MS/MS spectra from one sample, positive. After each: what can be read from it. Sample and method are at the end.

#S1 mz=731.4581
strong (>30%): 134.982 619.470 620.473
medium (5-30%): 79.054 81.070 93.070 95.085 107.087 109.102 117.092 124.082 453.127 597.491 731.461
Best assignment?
Low-mass fragments fit 107.087 C8H11+, 95.085 C7H11+, 93.070 C7H9+, 81.070 C6H9+, 79.054 C6H7+. Formula: undetermined. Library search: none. Retention time: 6.3 min.

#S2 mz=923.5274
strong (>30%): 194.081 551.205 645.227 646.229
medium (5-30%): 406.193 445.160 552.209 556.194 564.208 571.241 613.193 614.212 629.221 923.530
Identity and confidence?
Tentative composition C55H72N4NaO7+. Another ion of the same compound would help confirm this. (p = 0.72). Retention time: 6.4 min.
Peak formulas, by exact mass: 194.081 C10H12NO3+; 564.208 C31H31N3NaO6+; 613.193 C35H30N2NaO7+; 614.212 C36H33NNaO7+; 923.530 C55H72N4NaO7+ precursor

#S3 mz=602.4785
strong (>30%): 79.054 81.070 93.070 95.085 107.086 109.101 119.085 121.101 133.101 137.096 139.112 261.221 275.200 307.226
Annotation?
Tentative composition C37H64NO5+. (p = 0.56). Retention time: 6.4 min.
Peak formulas, by exact mass: 79.054 C6H7+; 81.070 C6H9+; 93.070 C7H9+; 95.085 C7H11+; 107.086 C8H11+; 109.101 C8H13+; 119.085 C9H11+; 121.101 C9H13+; 133.101 C10H13+; 137.096 C9H13O+; 139.112 C9H15O+; 261.221 C18H29O+; 275.200 C18H27O2+; 307.226 C19H31O3+

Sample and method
Source: Zea mays with Bacillus subtilis
Mass spectrometer: Q-Exactive
Preparation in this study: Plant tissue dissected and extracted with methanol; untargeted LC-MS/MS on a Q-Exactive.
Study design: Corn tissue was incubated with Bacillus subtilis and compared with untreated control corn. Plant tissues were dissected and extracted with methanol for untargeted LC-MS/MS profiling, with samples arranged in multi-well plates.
Material: corn plant tissue
Extract: methanol
Treatment: Bacillus subtilis inoculation
Title: Corn-Bacillus Interaction V
